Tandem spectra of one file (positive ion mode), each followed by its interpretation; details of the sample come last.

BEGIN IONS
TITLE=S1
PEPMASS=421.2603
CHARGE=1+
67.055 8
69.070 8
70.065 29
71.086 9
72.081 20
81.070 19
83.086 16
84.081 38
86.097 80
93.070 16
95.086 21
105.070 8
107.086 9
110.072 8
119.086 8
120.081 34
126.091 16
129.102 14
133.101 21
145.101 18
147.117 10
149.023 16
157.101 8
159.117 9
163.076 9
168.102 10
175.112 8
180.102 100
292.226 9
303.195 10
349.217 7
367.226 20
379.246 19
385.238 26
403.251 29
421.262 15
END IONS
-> Formula candidates: C25H33N4O2+ (score 0.54, explains 92%). If right, neutral C25H32N4O2, [M+H]+. If C25H33N4O2+: main product ions: 403.251 C25H31N4O+, 385.238 C25H29N4+, 180.102 C10H14NO2+, 175.112 C12H15O+, 168.102 C9H14NO2+, 163.076 C10H11O2+, 159.117 C12H15+, 157.101 C12H13+, 147.117 C11H15+, 145.101 C11H13+, 133.101 C10H13+, 129.102 C6H13N2O+, 126.091 C7H12NO+, 120.081 C8H10N+, 119.086 C9H11+, 110.072 C5H8N3+, 107.086 C8H11+, 105.070 C8H9+, 95.086 C7H11+, 93.070 C7H9+, 86.097 C5H12N+, 84.081 C5H10N+, 83.086 C6H11+, 81.070 C6H9+, 72.081 C4H10N+, 71.086 C5H11+, 70.065 C4H8N+, 69.070 C5H9+, 67.055 C5H7+. Losses from the precursor: H2O to 403.251, 2 H2O to 385.238. Eluted at 2.9 min.

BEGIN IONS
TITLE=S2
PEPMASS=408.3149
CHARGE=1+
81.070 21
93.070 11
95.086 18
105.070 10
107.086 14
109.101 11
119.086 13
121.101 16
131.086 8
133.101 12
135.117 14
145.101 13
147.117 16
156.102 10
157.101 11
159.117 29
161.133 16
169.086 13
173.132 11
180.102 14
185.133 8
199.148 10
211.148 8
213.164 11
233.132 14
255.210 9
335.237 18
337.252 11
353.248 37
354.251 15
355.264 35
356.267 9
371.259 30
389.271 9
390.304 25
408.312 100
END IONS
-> Losses from the precursor: H2O to 390.304. By mass alone: 173.132 C13H17+, 161.133 C12H17+, 159.117 C12H15+, 157.101 C12H13+, 147.117 C11H15+, 145.101 C11H13+, 135.117 C10H15+, 133.101 C10H13+, 131.086 C10H11+, 121.101 C9H13+, 119.086 C9H11+, 109.101 C8H13+, 107.086 C8H11+, 105.070 C8H9+, 95.086 C7H11+, 93.070 C7H9+, 81.070 C6H9+. Eluted at 3.2 min.

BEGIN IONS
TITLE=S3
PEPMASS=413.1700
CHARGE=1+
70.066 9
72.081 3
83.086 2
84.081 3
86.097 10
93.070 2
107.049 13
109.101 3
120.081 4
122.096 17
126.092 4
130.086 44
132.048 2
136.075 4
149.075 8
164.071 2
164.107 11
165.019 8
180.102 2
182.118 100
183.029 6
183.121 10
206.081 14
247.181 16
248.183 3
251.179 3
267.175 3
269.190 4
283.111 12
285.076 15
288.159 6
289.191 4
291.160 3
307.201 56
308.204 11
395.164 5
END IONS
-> By mass alone: 164.107 C10H14NO+, 122.096 C8H12N+, 86.097 C5H12N+, 70.066 C4H8N+. Eluted at 2.8 min.

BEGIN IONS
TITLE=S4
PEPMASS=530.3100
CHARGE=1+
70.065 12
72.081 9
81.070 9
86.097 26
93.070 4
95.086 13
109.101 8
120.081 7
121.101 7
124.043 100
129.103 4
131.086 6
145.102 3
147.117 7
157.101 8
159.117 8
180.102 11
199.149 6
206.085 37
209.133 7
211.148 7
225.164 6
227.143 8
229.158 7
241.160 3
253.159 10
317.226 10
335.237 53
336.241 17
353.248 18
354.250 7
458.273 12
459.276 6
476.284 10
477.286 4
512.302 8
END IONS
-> Formula candidates: C23H49NO10P+ (score 0.58, explains 95%). If right, neutral C23H48NO10P, [M+H]+. If C23H49NO10P+: fragment formulas: 512.302 C23H47NO9P+, 253.159 C18H21O+, 229.158 C16H21O+, 227.143 C16H19O+, 225.164 C17H21+, 211.148 C16H19+, 209.133 C16H17+, 199.149 C15H19+, 180.102 C10H14NO2+, 159.117 C12H15+, 157.101 C12H13+, 147.117 C11H15+, 131.086 C10H11+, 121.101 C9H13+, 120.081 C8H10N+, 109.101 C8H13+, 95.086 C7H11+, 86.097 C5H12N+, 81.070 C6H9+, 72.081 C4H10N+, 70.065 C4H8N+. Eluted at 3.1 min.

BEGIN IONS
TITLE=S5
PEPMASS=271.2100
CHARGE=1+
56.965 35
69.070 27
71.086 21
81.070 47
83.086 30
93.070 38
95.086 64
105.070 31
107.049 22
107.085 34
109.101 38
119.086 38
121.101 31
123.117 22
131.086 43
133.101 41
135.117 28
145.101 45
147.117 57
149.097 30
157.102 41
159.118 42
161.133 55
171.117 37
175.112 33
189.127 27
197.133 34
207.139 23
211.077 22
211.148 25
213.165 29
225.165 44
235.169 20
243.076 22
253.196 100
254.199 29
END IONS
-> By mass alone: 123.117 C9H15+, 109.101 C8H13+, 95.086 C7H11+, 83.086 C6H11+, 81.070 C6H9+, 71.086 C5H11+, 69.070 C5H9+. Eluted at 2.9 min.

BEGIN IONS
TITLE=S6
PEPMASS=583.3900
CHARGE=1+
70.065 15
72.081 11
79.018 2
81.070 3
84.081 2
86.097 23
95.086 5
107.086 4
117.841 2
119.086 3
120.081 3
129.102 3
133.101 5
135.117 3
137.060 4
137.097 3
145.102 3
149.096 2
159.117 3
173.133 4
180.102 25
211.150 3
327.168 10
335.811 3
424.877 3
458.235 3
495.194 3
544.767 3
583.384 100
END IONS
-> By mass alone: 173.133 C13H17+, 159.117 C12H15+, 145.102 C11H13+, 137.097 C9H13O+, 135.117 C10H15+, 133.101 C10H13+, 120.081 C8H10N+, 119.086 C9H11+, 107.086 C8H11+, 95.086 C7H11+, 86.097 C5H12N+, 84.081 C5H10N+, 81.070 C6H9+, 79.018 C5H3O+, 72.081 C4H10N+, 70.065 C4H8N+. Eluted at 3.4 min.

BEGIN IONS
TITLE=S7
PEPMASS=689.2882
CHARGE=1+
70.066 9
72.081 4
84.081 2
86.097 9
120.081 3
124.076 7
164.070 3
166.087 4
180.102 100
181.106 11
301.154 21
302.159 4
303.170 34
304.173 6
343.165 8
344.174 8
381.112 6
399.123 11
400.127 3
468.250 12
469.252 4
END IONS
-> By mass alone: 86.097 C5H12N+, 70.066 C4H8N+. Eluted at 3.2 min.

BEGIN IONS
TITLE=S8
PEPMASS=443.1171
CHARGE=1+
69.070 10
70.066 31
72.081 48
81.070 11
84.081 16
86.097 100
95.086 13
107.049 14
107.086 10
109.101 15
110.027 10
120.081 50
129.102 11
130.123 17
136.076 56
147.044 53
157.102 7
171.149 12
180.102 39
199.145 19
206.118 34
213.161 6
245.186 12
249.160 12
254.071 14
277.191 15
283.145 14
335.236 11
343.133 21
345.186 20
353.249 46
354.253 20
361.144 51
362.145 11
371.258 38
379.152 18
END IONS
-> By mass alone: 157.102 C12H13+, 130.123 C7H16NO+, 120.081 C8H10N+, 109.101 C8H13+, 107.086 C8H11+, 95.086 C7H11+, 86.097 C5H12N+, 84.081 C5H10N+, 81.070 C6H9+, 72.081 C4H10N+, 70.066 C4H8N+, 69.070 C5H9+. Eluted at 2.8 min.

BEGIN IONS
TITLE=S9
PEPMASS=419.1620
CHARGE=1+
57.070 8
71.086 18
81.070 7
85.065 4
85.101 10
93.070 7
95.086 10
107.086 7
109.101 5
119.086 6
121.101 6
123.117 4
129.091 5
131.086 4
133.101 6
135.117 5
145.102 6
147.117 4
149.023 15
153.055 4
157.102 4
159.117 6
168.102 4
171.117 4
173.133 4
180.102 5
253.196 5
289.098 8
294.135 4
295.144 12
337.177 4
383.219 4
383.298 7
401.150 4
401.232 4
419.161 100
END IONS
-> Formula candidates: C24H23N2O5+ (score 0.18, explains 95%). Losses from the precursor: H2O to 401.150. By mass alone: 173.133 C13H17+, 171.117 C13H15+, 159.117 C12H15+, 157.102 C12H13+, 147.117 C11H15+, 145.102 C11H13+, 135.117 C10H15+, 133.101 C10H13+, 131.086 C10H11+, 129.091 C7H13O2+, 123.117 C9H15+, 121.101 C9H13+, 119.086 C9H11+, 109.101 C8H13+, 107.086 C8H11+, 95.086 C7H11+, 93.070 C7H9+, 85.101 C6H13+, 81.070 C6H9+, 71.086 C5H11+, 57.070 C4H9+. Eluted at 3.3 min.

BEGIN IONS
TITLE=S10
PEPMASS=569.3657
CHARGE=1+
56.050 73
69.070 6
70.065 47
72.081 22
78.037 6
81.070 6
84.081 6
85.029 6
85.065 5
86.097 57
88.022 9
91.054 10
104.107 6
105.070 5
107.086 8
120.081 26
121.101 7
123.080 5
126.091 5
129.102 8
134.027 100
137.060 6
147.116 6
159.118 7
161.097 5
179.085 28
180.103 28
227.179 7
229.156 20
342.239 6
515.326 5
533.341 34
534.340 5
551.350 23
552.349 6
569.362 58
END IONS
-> By mass alone: 159.118 C12H15+, 147.116 C11H15+, 121.101 C9H13+, 120.081 C8H10N+, 107.086 C8H11+, 105.070 C8H9+, 104.107 C5H14NO+, 91.054 C7H7+, 86.097 C5H12N+, 85.029 C4H5O2+, 84.081 C5H10N+, 81.070 C6H9+, 72.081 C4H10N+, 70.065 C4H8N+, 69.070 C5H9+, 56.050 C3H6N+. Eluted at 3.2 min.

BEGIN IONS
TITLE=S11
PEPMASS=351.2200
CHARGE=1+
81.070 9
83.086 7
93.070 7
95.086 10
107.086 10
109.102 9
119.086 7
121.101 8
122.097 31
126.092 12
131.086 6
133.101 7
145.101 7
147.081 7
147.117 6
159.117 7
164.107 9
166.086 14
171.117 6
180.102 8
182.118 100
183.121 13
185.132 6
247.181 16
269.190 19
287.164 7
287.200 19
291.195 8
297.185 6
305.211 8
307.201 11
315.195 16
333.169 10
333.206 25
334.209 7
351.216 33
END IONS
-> Formula candidates: C19H32N2O2P+ (score 0.10, explains 68%). By mass alone: 171.117 C13H15+, 159.117 C12H15+, 147.117 C11H15+, 145.101 C11H13+, 133.101 C10H13+, 131.086 C10H11+, 126.092 C7H12NO+, 122.097 C8H12N+, 121.101 C9H13+, 119.086 C9H11+, 109.102 C8H13+, 107.086 C8H11+, 95.086 C7H11+, 93.070 C7H9+, 83.086 C6H11+, 81.070 C6H9+. Eluted at 3.2 min.

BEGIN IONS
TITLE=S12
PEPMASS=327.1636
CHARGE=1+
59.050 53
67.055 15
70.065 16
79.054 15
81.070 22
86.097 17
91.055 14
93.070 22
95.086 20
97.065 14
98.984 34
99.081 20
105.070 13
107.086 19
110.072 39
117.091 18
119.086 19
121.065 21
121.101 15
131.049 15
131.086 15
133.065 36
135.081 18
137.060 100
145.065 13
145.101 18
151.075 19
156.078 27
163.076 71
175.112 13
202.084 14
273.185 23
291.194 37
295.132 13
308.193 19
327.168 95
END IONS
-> By mass alone: 145.101 C11H13+, 131.086 C10H11+, 121.101 C9H13+, 119.086 C9H11+, 107.086 C8H11+, 105.070 C8H9+, 95.086 C7H11+, 93.070 C7H9+, 91.055 C7H7+, 86.097 C5H12N+, 81.070 C6H9+, 79.054 C6H7+, 70.065 C4H8N+, 67.055 C5H7+, 59.050 C3H7O+. Eluted at 2.9 min.

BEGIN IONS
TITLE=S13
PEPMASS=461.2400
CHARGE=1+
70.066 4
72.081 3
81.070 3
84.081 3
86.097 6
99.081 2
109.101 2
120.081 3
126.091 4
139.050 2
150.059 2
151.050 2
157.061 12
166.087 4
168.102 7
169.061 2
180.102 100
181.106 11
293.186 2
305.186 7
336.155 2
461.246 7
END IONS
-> Formula candidates: C23H33N4O6+ (score 0.18, explains 97%). By mass alone: 157.061 C6H9N2O3+, 86.097 C5H12N+. Eluted at 2.9 min.

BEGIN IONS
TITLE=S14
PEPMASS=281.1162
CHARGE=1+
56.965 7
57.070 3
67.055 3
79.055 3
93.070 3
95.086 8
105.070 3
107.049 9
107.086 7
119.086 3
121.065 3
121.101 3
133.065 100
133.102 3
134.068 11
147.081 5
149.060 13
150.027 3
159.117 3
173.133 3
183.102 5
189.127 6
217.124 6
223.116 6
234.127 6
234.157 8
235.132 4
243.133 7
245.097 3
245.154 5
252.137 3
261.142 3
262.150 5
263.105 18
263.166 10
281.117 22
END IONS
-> Best ion formula, uncertain: C18H17O3+. A better scan would help confirm this. Confidence 0.75. Eluted at 3.1 min.
Peak assignments: 95.086 C7H11+; 107.049 C7H7O+; 107.086 C8H11+; 133.065 C9H9O+; 147.081 C10H11O+; 149.060 C9H9O2+; 263.105 C18H15O2+; 281.117 C18H17O3+ precursor

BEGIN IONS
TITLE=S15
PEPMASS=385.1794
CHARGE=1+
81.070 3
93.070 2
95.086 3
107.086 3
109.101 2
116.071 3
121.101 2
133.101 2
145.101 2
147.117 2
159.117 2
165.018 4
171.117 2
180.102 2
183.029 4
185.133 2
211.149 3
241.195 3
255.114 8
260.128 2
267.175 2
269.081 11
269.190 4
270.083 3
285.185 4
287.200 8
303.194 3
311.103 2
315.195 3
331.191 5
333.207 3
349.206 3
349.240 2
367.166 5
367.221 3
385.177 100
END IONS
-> By mass alone: 171.117 C13H15+, 159.117 C12H15+, 147.117 C11H15+, 145.101 C11H13+, 133.101 C10H13+, 121.101 C9H13+, 116.071 C5H10NO2+, 109.101 C8H13+, 107.086 C8H11+, 95.086 C7H11+, 93.070 C7H9+, 81.070 C6H9+. Eluted at 3.2 min.

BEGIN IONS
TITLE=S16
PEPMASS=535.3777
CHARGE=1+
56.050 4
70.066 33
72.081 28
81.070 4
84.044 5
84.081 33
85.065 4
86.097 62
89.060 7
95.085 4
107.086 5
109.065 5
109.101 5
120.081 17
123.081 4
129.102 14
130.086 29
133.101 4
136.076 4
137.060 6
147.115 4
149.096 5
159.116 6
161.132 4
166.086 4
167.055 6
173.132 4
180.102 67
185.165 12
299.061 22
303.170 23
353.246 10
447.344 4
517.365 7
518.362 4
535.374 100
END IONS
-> By mass alone: 173.132 C13H17+, 161.132 C12H17+, 159.116 C12H15+, 136.076 C8H10NO+, 133.101 C10H13+, 129.102 C6H13N2O+, 123.081 C8H11O+, 120.081 C8H10N+, 109.101 C8H13+, 109.065 C7H9O+, 107.086 C8H11+, 95.085 C7H11+, 89.060 C4H9O2+, 86.097 C5H12N+, 85.065 C5H9O+, 84.081 C5H10N+, 84.044 C4H6NO+, 81.070 C6H9+, 72.081 C4H10N+, 70.066 C4H8N+, 56.050 C3H6N+. Eluted at 3.1 min.

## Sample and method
Sample origin: Rattus norvegicus
Instrument: Q Exactive
Material: feces
Title: ONR RatStudy
